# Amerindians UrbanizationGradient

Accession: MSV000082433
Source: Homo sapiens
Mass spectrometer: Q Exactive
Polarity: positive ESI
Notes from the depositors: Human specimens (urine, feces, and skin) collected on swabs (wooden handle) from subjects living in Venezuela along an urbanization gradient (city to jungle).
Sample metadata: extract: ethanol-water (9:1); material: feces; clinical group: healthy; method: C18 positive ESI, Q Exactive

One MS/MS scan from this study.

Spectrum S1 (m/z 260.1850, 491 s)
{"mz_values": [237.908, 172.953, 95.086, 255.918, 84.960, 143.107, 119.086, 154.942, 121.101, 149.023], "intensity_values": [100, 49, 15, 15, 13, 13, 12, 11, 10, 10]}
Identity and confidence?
Tentative composition C13H26NO4+. This spectrum alone may not be enough to confirm it. Some main peaks are unassigned, so the spectrum may be mixed.
